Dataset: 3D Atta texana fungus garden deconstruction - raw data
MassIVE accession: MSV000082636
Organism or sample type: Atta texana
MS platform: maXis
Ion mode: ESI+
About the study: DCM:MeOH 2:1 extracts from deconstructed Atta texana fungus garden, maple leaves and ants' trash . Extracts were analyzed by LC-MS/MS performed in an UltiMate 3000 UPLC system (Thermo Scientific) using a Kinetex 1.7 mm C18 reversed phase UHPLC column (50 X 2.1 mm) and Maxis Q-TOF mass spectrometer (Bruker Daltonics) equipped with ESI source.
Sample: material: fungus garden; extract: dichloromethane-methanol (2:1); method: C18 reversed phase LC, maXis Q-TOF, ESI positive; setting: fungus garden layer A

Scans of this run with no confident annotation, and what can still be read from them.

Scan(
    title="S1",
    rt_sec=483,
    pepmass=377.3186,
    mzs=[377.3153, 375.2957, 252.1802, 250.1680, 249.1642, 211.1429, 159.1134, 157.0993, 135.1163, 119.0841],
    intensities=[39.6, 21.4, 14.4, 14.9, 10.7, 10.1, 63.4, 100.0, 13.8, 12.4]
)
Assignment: Ion formula probably C28H41+. This scan alone may not settle the call. Much of the strong signal is not assigned to this ion.

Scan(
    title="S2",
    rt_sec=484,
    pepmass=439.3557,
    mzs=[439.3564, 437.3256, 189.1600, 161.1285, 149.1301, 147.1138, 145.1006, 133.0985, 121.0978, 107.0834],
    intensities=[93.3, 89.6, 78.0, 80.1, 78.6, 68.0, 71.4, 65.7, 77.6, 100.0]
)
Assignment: The ion is C30H47O2+. Much of the strong signal is not assigned to this ion.

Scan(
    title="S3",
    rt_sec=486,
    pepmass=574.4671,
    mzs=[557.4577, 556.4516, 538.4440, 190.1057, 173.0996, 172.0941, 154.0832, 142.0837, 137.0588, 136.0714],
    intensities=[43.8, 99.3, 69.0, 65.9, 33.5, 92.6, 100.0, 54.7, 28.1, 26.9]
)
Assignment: Formula: undetermined. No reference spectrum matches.

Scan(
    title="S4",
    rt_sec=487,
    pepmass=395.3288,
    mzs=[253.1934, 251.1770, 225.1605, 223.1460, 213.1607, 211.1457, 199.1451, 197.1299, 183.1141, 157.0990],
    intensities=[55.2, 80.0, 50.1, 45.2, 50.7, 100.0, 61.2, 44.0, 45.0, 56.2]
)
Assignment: Ion formula probably C28H43O+. Another ion of the same compound would help confirm this. Much of the strong signal is not assigned to this ion.

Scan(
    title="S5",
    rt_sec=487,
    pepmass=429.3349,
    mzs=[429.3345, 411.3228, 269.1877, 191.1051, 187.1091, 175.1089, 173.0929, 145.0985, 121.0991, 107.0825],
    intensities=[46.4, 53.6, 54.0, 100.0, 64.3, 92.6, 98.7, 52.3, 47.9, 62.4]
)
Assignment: The ion is C28H45O3+. This scan alone may not settle the call. Much of the strong signal is not assigned to this ion.

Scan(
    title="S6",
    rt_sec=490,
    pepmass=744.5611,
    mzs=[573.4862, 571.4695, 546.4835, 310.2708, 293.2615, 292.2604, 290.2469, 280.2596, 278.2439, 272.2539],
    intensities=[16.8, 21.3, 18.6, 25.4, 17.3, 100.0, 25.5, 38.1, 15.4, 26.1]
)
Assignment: The ion is C41H78NO10+. Much of the strong signal is not assigned to this ion.

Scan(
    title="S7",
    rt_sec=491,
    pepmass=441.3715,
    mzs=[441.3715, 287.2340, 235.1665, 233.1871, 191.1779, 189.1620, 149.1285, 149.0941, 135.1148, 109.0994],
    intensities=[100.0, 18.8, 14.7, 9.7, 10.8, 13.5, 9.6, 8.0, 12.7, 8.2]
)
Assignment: The ion is C30H49O2+. This scan alone may not settle the call.

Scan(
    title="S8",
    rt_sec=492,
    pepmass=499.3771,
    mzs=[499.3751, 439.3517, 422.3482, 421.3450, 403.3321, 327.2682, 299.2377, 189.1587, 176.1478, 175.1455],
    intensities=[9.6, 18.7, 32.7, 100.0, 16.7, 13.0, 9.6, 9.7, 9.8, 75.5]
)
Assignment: The ion is C32H51O4+. This scan alone may not settle the call.
